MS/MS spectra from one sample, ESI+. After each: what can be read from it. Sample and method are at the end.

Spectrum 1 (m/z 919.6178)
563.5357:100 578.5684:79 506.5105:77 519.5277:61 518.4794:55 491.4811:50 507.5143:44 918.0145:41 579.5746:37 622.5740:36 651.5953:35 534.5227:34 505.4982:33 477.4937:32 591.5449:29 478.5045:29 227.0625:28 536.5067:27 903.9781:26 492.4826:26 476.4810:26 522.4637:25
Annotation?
Best ion formula, uncertain: C56H85O10+. What was isolated is the M+2 isotope of that ion. Retention time: 11.0 min.

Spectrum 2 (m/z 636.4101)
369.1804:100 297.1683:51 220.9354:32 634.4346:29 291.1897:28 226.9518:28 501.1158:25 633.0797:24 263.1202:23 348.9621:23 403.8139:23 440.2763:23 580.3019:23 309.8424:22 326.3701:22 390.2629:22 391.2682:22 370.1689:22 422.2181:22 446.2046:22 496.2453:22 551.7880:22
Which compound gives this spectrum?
Best ion formula, uncertain: C36H60Cl2N3O2+. Another ion of the same compound would help confirm this. Retention time: 6.8 min.

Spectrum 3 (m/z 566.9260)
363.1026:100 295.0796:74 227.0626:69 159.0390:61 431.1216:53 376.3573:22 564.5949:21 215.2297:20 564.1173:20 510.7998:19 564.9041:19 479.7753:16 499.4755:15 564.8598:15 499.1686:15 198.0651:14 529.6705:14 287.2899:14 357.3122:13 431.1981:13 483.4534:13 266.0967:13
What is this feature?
Likely inorganic or metal-containing ion. This scan alone may not settle the call. Retention time: 11.7 min.

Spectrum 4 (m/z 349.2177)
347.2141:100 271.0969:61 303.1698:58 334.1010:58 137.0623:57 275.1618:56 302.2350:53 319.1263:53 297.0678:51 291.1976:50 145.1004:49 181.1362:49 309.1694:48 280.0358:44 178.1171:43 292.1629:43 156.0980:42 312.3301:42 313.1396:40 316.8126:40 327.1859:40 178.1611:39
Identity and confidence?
Best ion formula, uncertain: C22H30NaO2+. Another ion of the same compound would help confirm this. Retention time: 4.1 min.

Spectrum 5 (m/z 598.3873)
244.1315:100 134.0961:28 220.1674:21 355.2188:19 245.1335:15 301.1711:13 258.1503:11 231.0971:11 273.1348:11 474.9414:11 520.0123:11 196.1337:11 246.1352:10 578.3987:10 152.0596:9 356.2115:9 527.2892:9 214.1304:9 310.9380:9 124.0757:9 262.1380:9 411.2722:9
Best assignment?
Best ion formula, uncertain: C30H57NNaO9+. Another ion of the same compound would help confirm this. Retention time: 5.4 min.

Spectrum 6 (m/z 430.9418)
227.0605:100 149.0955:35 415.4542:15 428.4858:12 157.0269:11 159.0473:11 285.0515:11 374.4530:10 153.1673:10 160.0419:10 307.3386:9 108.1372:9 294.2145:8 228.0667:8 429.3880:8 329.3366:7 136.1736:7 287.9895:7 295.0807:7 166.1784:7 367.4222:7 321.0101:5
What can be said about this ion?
Likely inorganic or metal-containing ion. This scan alone may not settle the call. Retention time: 11.0 min.

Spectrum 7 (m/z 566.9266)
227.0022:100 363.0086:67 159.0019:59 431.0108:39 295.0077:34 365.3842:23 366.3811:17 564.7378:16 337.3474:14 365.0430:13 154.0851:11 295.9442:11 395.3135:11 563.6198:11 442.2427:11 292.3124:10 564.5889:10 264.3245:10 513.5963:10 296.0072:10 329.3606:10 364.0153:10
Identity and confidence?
Likely inorganic or metal-containing ion. This scan alone may not settle the call. Retention time: 12.4 min.

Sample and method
Sample origin: Cyanobacteria
MS platform: maXis
Preparation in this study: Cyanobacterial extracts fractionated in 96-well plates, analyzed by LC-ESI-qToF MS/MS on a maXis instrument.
Method: LC-ESI-qToF MS/MS, maXis
Data set: Cyanobacteria
Accession: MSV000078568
